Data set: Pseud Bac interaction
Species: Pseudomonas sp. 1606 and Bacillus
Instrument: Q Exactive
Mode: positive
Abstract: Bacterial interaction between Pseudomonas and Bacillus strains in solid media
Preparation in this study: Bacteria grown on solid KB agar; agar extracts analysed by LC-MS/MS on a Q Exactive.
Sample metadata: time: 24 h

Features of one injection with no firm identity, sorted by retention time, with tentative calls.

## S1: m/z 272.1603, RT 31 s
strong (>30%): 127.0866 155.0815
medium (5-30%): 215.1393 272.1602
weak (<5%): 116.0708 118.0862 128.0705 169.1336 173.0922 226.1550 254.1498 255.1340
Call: [M+H]+ of C12H21N3O4; a weak lead is Gly-Pro-Val, CC(C)C(NC(=O)C1CCCN1C(=O)CN)C(=O)O or something close to it. Class: Polypeptides. (p = 0.65).
Assigned peaks: 127.0866: C6H11N2O+ | 155.0815: C7H11N2O2+ | 173.0922: C7H13N2O3+ loss of C5H9NO | 215.1393: C10H19N2O3+ loss of C2H3NO | 255.1340: C12H19N2O4+ loss of NH3 | 272.1602: C12H22N3O4+ (precursor)
Chance of each structure for C12H21N3O4 [M+H]+: Gly-Pro-Val, CC(C)C(NC(=O)C1CCCN1C(=O)CN)C(=O)O (0.65) | none of these (0.35)

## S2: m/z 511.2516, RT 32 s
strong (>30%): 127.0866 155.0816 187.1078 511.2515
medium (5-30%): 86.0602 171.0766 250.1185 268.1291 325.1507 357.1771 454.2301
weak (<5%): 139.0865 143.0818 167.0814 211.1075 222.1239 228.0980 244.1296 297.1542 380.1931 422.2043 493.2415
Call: [M+H]+ of C22H34N6O8; a weak lead is CC(NC(=O)C1CCCN1C(=O)CNC(=O)C1CC(O)CN1C(=O)C1CCCN1C(=O)CN)C(=O)O or something close to it. (p = 0.62).
Assigned peaks: 86.0602: C4H8NO+ | 127.0866: C6H11N2O+ | 155.0816: C7H11N2O2+ | 171.0766: C7H11N2O3+ | 187.1078: C8H15N2O3+ | 228.0980: C9H14N3O4+ | 244.1296: C10H18N3O4+ | 250.1185: C12H16N3O3+ | 268.1291: C12H18N3O4+ | 325.1507: C14H21N4O5+ | 357.1771: C15H25N4O6+ | 454.2301: C20H32N5O7+ loss of C2H3NO | 493.2415: C22H33N6O7+ loss of H2O | 511.2515: C22H35N6O8+ (precursor)
Chance of each structure for C22H34N6O8 [M+H]+: CC(NC(=O)C1CCCN1C(=O)CNC(=O)C1CC(O)CN1C(=O)C1CCCN1C(=O)CN)C(=O)O (0.62) | none of these (0.38)

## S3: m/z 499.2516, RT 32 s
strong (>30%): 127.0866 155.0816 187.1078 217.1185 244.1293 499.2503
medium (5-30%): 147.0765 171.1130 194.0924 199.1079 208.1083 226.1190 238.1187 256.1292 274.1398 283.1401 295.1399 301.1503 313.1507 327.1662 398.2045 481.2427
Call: Ion C21H35N6O8+, likely [M+H]+ of C21H34N6O8; structure open. Class: Polypeptides. A better scan would help confirm this. (p = 0.92).
Assigned peaks: 127.0866: C6H11N2O+ | 147.0765: C5H11N2O3+ | 155.0816: C7H11N2O2+ | 171.1130: C8H15N2O2+ | 187.1078: C8H15N2O3+ | 194.0924: C9H12N3O2+ | 199.1079: C9H15N2O3+ | 208.1083: C10H14N3O2+ | 217.1185: C9H17N2O4+ | 226.1190: C10H16N3O3+ | 238.1187: C11H16N3O3+ | 244.1293: C10H18N3O4+ | 256.1292: C11H18N3O4+ | 274.1398: C11H20N3O5+ | 283.1401: C12H19N4O4+ | 295.1399: C13H19N4O4+ | 301.1503: C12H21N4O5+ | 313.1507: C13H21N4O5+ | 327.1662: C14H23N4O5+ | 398.2045: C17H28N5O6+ | 499.2503: C21H35N6O8+ (precursor)
Chance of each structure for C21H34N6O8 [M+H]+: CC(NC(=O)C1CCCN1C(=O)CN)C(=O)NCC(=O)N1CCCC1C(=O)NC(C(=O)O)C(C)O (in silico) (0.10) | none of these (0.90)

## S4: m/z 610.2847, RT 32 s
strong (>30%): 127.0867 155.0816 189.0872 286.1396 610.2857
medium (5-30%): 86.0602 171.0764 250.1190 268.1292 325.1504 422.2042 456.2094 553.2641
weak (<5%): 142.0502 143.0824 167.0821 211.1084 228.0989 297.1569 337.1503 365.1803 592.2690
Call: [M+H]+ of C26H39N7O10; a weak lead is NCC(=O)N1CCCC1C(=O)N1CC(O)CC1C(=O)NCC(=O)N1CCCC1C(=O)N1CC(O)CC1C(=O)NCC(=O)O or something close to it. (p = 0.62).
Assigned peaks: 86.0602: C4H8NO+ | 127.0867: C6H11N2O+ | 142.0502: C6H8NO3+ | 155.0816: C7H11N2O2+ | 171.0764: C7H11N2O3+ | 189.0872: C7H13N2O4+ | 211.1084: C10H15N2O3+ | 250.1190: C12H16N3O3+ | 268.1292: C12H18N3O4+ | 286.1396: C12H20N3O5+ | 422.2042: C19H28N5O6+ | 456.2094: C19H30N5O8+ | 610.2857: C26H40N7O10+ (precursor)
Chance of each structure for C26H39N7O10 [M+H]+: NCC(=O)N1CCCC1C(=O)N1CC(O)CC1C(=O)NCC(=O)N1CCCC1C(=O)N1CC(O)CC1C(=O)NCC(=O)O (0.62) | none of these (0.38)

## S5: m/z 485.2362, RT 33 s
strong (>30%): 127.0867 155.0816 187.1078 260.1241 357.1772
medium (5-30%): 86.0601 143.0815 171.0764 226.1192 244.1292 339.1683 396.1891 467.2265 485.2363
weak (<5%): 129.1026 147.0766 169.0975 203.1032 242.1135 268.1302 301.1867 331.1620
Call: Ion C20H33N6O8+, likely [M+H]+ of C20H32N6O8; structure open. (p = 0.74).
Assigned peaks: 86.0601: C4H8NO+ | 127.0867: C6H11N2O+ | 129.1026: C6H13N2O+ | 143.0815: C6H11N2O2+ | 155.0816: C7H11N2O2+ | 169.0975: C8H13N2O2+ | 171.0764: C7H11N2O3+ | 187.1078: C8H15N2O3+ | 226.1192: C10H16N3O3+ | 242.1135: C10H16N3O4+ | 244.1292: C10H18N3O4+ | 260.1241: C10H18N3O5+ | 301.1867: C13H25N4O4+ | 331.1620: C13H23N4O6+ | 357.1772: C15H25N4O6+ | 467.2265: C20H31N6O7+ loss of H2O | 485.2363: C20H33N6O8+ (precursor)

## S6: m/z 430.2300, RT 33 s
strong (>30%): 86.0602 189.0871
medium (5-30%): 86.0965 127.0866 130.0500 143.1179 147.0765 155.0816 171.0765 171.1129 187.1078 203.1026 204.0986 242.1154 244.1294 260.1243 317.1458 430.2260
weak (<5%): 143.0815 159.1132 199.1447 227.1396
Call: Ion C18H32N5O7+, likely [M+H]+ of C18H31N5O7; structure open. (p = 0.81).
Assigned peaks: 86.0602: C4H8NO+ | 86.0965: C5H12N+ | 127.0866: C6H11N2O+ | 130.0500: C5H8NO3+ | 143.0815: C6H11N2O2+ | 143.1179: C7H15N2O+ | 147.0765: C5H11N2O3+ | 155.0816: C7H11N2O2+ | 159.1132: C7H15N2O2+ | 171.0765: C7H11N2O3+ | 171.1129: C8H15N2O2+ | 187.1078: C8H15N2O3+ | 189.0871: C7H13N2O4+ | 203.1026: C8H15N2O4+ | 204.0986: C7H14N3O4+ | 244.1294: C10H18N3O4+ | 260.1243: C10H18N3O5+ | 317.1458: C12H21N4O6+ | 430.2260: C18H32N5O7+ (precursor)

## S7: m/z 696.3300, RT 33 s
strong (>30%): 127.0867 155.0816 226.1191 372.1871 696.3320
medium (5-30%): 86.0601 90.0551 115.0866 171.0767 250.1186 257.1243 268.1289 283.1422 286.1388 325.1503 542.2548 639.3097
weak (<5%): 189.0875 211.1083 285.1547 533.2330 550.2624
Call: Ion C29H46N9O11+, likely [M+H]+ of C29H45N9O11; structure open. (p = 0.85).
Assigned peaks: 86.0601: C4H8NO+ | 90.0551: C3H8NO2+ | 115.0866: C5H11N2O+ | 127.0867: C6H11N2O+ | 155.0816: C7H11N2O2+ | 171.0767: C7H11N2O3+ | 226.1191: C10H16N3O3+ | 250.1186: C12H16N3O3+ | 257.1243: C10H17N4O4+ | 268.1289: C12H18N3O4+ | 283.1422: C13H15N8+ | 550.2624: C24H36N7O8+ | 639.3097: C27H43N8O10+ loss of C2H3NO | 696.3320: C29H46N9O11+ (precursor)
Chance of each structure for C29H45N9O11 [M+H]+: CC(NC(=O)CNC(=O)C(CCC(N)=O)NC(=O)C1CCCN1C(=O)CNC(=O)C1CC(O)CN1C(=O)C1CCCN1C(=O)CN)C(=O)O (in silico) (0.21) | none of these (0.79)

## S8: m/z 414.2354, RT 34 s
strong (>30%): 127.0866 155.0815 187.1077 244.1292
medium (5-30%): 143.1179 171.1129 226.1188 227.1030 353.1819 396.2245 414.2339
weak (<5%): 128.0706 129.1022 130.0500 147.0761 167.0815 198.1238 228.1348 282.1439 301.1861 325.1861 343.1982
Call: Likely CC(N)C(=O)NC(C(=O)NCC(=O)N1CCCC1C(=O)NC(C)C(=O)O)C(C)C or a close isomer (C18H31N5O6, [M+H]+). Class: Polypeptides. (p = 0.73).
Assigned peaks: 127.0866: C6H11N2O+ | 143.1179: C7H15N2O+ | 155.0815: C7H11N2O2+ | 167.0815: C8H11N2O2+ | 171.1129: C8H15N2O2+ | 187.1077: C8H15N2O3+ | 226.1188: C10H16N3O3+ | 227.1030: C10H15N2O4+ | 244.1292: C10H18N3O4+ | 353.1819: C16H25N4O5+ loss of C2H7NO | 396.2245: C18H30N5O5+ loss of H2O | 414.2339: C18H32N5O6+ (precursor)
Chance of each structure for C18H31N5O6 [M+H]+: CC(N)C(=O)NC(C(=O)NCC(=O)N1CCCC1C(=O)NC(C)C(=O)O)C(C)C (0.73) | none of these (0.27)

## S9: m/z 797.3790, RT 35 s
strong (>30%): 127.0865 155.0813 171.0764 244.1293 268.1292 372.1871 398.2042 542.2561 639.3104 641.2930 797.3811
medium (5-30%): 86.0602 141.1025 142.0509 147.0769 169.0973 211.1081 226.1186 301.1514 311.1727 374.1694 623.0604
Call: Ion C33H53N10O13+, likely [M+H]+ of C33H52N10O13; structure open. (p = 0.77).
Assigned peaks: 86.0602: C4H8NO+ | 127.0865: C6H11N2O+ | 141.1025: C7H13N2O+ | 142.0509: C6H8NO3+ | 147.0769: C5H11N2O3+ | 155.0813: C7H11N2O2+ | 169.0973: C8H13N2O2+ | 171.0764: C7H11N2O3+ | 211.1081: C10H15N2O3+ | 226.1186: C10H16N3O3+ | 244.1293: C10H18N3O4+ | 268.1292: C12H18N3O4+ | 311.1727: C15H19N8+ | 374.1694: C15H20N9O3+ | 639.3104: C27H43N8O10+ | 797.3811: C33H53N10O13+ (precursor)

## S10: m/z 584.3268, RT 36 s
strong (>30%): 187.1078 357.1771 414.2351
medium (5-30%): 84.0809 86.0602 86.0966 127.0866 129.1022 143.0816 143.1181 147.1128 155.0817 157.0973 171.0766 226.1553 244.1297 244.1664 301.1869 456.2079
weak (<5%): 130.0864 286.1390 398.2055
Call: Fragments with one fitting formula: 171.0766 C7H11N2O3+, 157.0973 C7H13N2O2+, 155.0817 C7H11N2O2+, 147.1128 C6H15N2O2+, 143.1181 C7H15N2O+, 143.0816 C6H11N2O2+, 129.1022 C6H13N2O+, 127.0866 C6H11N2O+, 86.0966 C5H12N+, 86.0602 C4H8NO+, 84.0809 C5H10N+.

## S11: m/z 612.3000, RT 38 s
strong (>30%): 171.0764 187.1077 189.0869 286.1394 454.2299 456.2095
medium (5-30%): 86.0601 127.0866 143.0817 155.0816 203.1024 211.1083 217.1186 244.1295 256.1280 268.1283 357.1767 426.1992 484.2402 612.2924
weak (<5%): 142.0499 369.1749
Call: Ion C26H42N7O10+, likely [M+H]+ of C26H41N7O10; structure open. A better scan would help confirm this. (p = 0.89).
Assigned peaks: 86.0601: C4H8NO+ | 127.0866: C6H11N2O+ | 142.0499: C6H8NO3+ | 143.0817: C6H11N2O2+ | 155.0816: C7H11N2O2+ | 171.0764: C7H11N2O3+ | 187.1077: C8H15N2O3+ | 189.0869: C7H13N2O4+ | 203.1024: C8H15N2O4+ | 211.1083: C10H15N2O3+ | 217.1186: C9H17N2O4+ | 244.1295: C10H18N3O4+ | 286.1394: C12H20N3O5+ | 426.1992: C18H28N5O7+ | 454.2299: C20H32N5O7+ | 456.2095: C19H30N5O8+ | 484.2402: C21H34N5O8+ | 612.2924: C26H42N7O10+ (precursor)

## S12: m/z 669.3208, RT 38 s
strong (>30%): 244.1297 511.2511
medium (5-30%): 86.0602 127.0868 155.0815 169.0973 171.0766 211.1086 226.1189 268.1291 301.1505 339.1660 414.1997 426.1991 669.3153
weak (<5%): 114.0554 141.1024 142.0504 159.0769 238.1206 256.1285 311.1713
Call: Fragments with one fitting formula: 171.0766 C7H11N2O3+, 169.0973 C8H13N2O2+, 155.0815 C7H11N2O2+, 127.0868 C6H11N2O+, 86.0602 C4H8NO+.

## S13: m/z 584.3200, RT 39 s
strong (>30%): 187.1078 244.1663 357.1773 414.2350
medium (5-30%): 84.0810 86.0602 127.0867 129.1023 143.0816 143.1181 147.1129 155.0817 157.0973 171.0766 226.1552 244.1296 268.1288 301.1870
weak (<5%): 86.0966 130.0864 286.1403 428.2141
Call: Fragments with one fitting formula: 171.0766 C7H11N2O3+, 157.0973 C7H13N2O2+, 155.0817 C7H11N2O2+, 147.1129 C6H15N2O2+, 143.1181 C7H15N2O+, 143.0816 C6H11N2O2+, 129.1023 C6H13N2O+, 127.0867 C6H11N2O+, 86.0602 C4H8NO+, 84.0810 C5H10N+.

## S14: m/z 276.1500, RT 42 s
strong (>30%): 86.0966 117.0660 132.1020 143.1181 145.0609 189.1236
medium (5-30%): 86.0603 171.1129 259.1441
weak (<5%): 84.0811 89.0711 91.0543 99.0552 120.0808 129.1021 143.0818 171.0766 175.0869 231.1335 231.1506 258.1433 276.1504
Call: Fragments with one fitting formula: 171.1129 C8H15N2O2+, 143.1181 C7H15N2O+, 117.0660 C4H9N2O2+, 86.0966 C5H12N+. Possible markers: 86.0966 (leucine or isoleucine immonium).

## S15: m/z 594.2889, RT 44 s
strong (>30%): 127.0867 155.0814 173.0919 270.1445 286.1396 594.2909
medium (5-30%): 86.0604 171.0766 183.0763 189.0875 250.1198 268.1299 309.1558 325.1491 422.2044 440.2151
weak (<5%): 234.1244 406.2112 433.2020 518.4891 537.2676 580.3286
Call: [M+H]+ of C26H39N7O9; a weak lead is NCC(=O)N1CCCC1C(=O)N1CC(O)CC1C(=O)NCC(=O)N1CCCC1C(=O)N1CC(O)CC1C(=O)NCC=O or something close to it. (p = 0.51).
Assigned peaks: 86.0604: C4H8NO+ | 127.0867: C6H11N2O+ | 155.0814: C7H11N2O2+ | 171.0766: C7H11N2O3+ | 173.0919: C7H13N2O3+ | 183.0763: C8H11N2O3+ | 270.1445: C12H20N3O4+ | 286.1396: C12H20N3O5+ | 309.1558: C14H21N4O4+ | 325.1491: C13H25O9+ | 422.2044: C19H28N5O6+ | 440.2151: C19H30N5O7+ | 594.2909: C26H40N7O9+ (precursor)

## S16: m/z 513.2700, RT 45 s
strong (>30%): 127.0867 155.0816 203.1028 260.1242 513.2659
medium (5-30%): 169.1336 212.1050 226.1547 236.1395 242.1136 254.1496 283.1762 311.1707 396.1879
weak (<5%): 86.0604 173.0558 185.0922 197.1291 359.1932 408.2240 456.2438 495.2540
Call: Fragments with one fitting formula: 169.1336 C9H17N2O+, 155.0816 C7H11N2O2+, 127.0867 C6H11N2O+.

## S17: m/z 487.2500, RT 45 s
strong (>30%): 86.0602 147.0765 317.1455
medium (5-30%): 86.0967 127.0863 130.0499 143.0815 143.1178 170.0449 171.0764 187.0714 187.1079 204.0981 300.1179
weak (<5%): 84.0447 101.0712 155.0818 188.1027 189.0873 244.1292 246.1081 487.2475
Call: Ion formula probably C20H35N6O8+. A better scan would help confirm this. (p = 0.73).
Assigned peaks: 86.0602: C4H8NO+ | 86.0967: C5H12N+ | 101.0712: C4H9N2O+ | 127.0863: C6H11N2O+ | 130.0499: C5H8NO3+ | 143.0815: C6H11N2O2+ | 143.1178: C7H15N2O+ | 147.0765: C5H11N2O3+ | 155.0818: C7H11N2O2+ | 170.0449: C7H8NO4+ | 171.0764: C7H11N2O3+ | 187.0714: C7H11N2O4+ | 187.1079: C8H15N2O3+ | 204.0981: C7H14N3O4+ | 244.1292: C10H18N3O4+ | 317.1455: C12H21N4O6+ | 487.2475: C20H35N6O8+ (precursor)

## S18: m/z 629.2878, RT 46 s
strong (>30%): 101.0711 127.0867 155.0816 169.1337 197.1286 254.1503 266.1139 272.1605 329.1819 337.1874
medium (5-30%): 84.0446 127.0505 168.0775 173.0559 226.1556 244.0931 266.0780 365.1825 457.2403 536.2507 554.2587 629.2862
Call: Ion C25H41N8O11+, likely [M+H]+ of C25H40N8O11; structure open. (p = 0.82).
Assigned peaks: 84.0446: C4H6NO+ | 101.0711: C4H9N2O+ | 127.0505: C5H7N2O2+ | 127.0867: C6H11N2O+ | 155.0816: C7H11N2O2+ | 168.0775: C7H10N3O2+ | 169.1337: C9H17N2O+ | 173.0559: C6H9N2O4+ | 197.1286: C10H17N2O2+ | 226.1556: C11H20N3O2+ | 244.0931: C9H14N3O5+ | 254.1503: C12H20N3O3+ | 266.1139: C12H16N3O4+ | 272.1605: C12H22N3O4+ | 329.1819: C14H25N4O5+ | 365.1825: C17H25N4O5+ | 629.2862: C25H41N8O11+ (precursor)
Chance of each structure for C25H40N8O11 [M+H]+: CC(C)C(NC(=O)C1CCCN1C(=O)CNC(=O)C(CCC(N)=O)NC(=O)C(CC(=O)O)NC(=O)CN)C(=O)NCC(=O)O (in silico) (0.17) | none of these (0.83)

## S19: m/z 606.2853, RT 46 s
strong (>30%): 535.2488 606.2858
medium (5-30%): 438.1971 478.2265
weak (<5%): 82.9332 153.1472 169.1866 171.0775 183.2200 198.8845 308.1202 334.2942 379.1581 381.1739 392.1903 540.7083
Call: Ion formula probably C25H41N7NaO9+. (p = 0.60).
Assigned peaks: 171.0775: C10H12NaO+ | 308.1202: C9H18N5O7+ | 334.2942: C17H37N5Na+ | 438.1971: C17H29N5NaO7+ | 535.2488: C22H36N6NaO8+ loss of C3H5NO | 606.2858: C25H41N7NaO9+ (precursor)

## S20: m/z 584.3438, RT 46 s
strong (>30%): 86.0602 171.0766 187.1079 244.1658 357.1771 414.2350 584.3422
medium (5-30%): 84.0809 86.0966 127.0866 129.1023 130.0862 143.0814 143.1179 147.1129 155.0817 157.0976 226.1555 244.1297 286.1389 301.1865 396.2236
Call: Fragments with one fitting formula: 171.0766 C7H11N2O3+, 157.0976 C7H13N2O2+, 155.0817 C7H11N2O2+, 147.1129 C6H15N2O2+, 143.1179 C7H15N2O+, 143.0814 C6H11N2O2+, 130.0862 C6H12NO2+, 129.1023 C6H13N2O+, 127.0866 C6H11N2O+, 86.0966 C5H12N+, 86.0602 C4H8NO+, 84.0809 C5H10N+. Possible markers: 84.0809 (lysine or pipecolate immonium). Formula candidates: C31H46N5O6+ (score 0.15, explains 97%).

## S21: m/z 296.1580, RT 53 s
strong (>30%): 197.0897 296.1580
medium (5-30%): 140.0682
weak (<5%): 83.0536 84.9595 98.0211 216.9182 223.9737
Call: Ion C12H23N3NaO4+, likely [M+Na]+ of C12H23N3O4; structure open. (p = 0.72).
Assigned peaks: 140.0682: C5H11NNaO2+ | 197.0897: C7H14N2NaO3+ loss of C5H9NO | 296.1580: C12H23N3NaO4+ (precursor)
Chance of each structure for C12H23N3O4 [M+Na]+: Gly-Val-Val, CC(C)C(NC(=O)C(NC(=O)CN)C(C)C)C(=O)O (0.49) | none of these (0.51)

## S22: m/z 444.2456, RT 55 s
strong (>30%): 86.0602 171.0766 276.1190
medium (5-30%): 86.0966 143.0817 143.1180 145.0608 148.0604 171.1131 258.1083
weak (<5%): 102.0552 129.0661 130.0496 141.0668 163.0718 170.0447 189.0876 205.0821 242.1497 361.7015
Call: Ion C19H34N5O7+, likely [M+H]+ of C19H33N5O7; structure open. A better scan would help confirm this. (p = 0.88).
Assigned peaks: 86.0602: C4H8NO+ | 86.0966: C5H12N+ | 143.0817: C6H11N2O2+ | 143.1180: C7H15N2O+ | 145.0608: C5H9N2O3+ | 148.0604: C5H10NO4+ | 171.0766: C7H11N2O3+ | 171.1131: C8H15N2O2+ | 205.0821: C7H13N2O5+ | 258.1083: C10H16N3O5+ | 276.1190: C10H18N3O6+
